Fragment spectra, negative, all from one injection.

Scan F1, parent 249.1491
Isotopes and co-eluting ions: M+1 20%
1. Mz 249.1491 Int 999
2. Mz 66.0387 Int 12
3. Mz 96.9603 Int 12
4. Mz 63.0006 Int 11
Ion formula probably C15H21O3-. tR 5.4 min. CE 30.

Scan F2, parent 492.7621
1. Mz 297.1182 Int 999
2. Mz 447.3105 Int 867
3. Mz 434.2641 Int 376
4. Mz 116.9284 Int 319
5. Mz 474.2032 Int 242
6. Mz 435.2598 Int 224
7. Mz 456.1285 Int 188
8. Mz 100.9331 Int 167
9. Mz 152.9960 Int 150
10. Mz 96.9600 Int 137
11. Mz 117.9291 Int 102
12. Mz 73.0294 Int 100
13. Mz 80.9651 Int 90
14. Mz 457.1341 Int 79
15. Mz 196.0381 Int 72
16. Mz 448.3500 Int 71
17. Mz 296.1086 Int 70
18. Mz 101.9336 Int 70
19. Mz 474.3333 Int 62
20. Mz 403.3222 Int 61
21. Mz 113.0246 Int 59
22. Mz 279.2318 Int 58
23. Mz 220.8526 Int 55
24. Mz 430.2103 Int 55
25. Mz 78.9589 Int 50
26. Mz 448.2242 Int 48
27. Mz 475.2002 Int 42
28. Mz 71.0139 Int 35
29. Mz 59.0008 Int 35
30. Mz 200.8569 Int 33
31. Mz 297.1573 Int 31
No confident match or formula. The spectrum may be mixed. tR 5.5 min. CE 30.

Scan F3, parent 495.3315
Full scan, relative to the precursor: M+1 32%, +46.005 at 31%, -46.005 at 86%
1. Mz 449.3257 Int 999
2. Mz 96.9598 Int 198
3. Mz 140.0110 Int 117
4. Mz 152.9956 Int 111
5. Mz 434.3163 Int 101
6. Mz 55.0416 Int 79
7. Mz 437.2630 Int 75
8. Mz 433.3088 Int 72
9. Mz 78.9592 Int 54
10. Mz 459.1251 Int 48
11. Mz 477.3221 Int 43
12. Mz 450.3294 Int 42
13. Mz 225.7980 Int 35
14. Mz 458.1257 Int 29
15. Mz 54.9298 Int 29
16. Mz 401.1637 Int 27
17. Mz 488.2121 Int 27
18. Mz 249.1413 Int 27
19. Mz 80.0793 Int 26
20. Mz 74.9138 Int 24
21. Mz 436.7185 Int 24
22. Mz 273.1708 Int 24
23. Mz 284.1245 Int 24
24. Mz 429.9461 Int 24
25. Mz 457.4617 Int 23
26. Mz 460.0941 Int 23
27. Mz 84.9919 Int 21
The ion is C28H47O7-. Class: Steroids and steroid derivatives. A better scan would help confirm this. (p = 0.95). tR 5.6 min. CE 30.
Annotated peaks: 477.3221 C28H45O6-; 449.3257 C27H45O5-; 140.0110 C6H4O4-•

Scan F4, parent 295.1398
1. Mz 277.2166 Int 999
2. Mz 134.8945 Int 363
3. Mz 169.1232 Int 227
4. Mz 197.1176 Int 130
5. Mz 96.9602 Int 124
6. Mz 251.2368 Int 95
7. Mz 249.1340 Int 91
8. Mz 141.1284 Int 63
Unassigned. The spectrum may be mixed. tR 5.6 min. CE 30.

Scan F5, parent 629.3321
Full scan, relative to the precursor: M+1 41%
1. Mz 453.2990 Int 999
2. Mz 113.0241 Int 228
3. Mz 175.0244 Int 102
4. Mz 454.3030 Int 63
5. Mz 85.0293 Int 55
Ion formula probably C35H49O10-. (p = 0.66). tR 5.4 min. CE 30.
Annotated peaks: 453.2990 C29H41O4-; 175.0244 C6H7O6-; 113.0241 C5H5O3-; 85.0293 C4H5O2-

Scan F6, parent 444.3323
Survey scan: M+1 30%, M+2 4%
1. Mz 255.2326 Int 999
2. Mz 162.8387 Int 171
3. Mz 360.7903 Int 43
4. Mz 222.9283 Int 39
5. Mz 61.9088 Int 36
The ion is C24H46NO6-. (p = 0.92). tR 5.4 min. CE 30.
Annotated peaks: 255.2326 C16H31O2-

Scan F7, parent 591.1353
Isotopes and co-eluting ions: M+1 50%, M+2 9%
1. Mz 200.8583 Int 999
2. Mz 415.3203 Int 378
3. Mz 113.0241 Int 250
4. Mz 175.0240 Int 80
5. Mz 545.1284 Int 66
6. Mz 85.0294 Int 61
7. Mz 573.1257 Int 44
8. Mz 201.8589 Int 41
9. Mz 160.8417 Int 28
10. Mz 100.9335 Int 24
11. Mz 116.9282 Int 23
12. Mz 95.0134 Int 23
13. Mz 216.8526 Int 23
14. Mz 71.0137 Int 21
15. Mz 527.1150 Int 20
Unassigned. tR 5.5 min. CE 30.

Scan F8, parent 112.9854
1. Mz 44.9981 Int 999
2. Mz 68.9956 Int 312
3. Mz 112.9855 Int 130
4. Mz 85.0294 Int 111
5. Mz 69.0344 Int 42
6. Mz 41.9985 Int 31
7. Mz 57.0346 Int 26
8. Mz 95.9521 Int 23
The ion is C2F3O2-. Some main peaks are unassigned, so the spectrum may be mixed. tR 5.6 min. CE 30.

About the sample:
Organism or sample type: Mus musculus
Instrument: Thermo Orbitrap Exploris 120
Preparation in this study: Ileal contents extracted with 80% methanol-water by vortex and ultrasonication at low temperature; ACQUITY UPLC HSS T3 column; Thermo Orbitrap Exploris 120, DDA, positive and negative HESI modes; QC injected periodically.
Run details: dose: 24 mg/kg; strain: C57BL/6J; extract: 80% methanol-water; time: 8 weeks; treatment: sodium fluoride (gavage); material: ileal contents
Study: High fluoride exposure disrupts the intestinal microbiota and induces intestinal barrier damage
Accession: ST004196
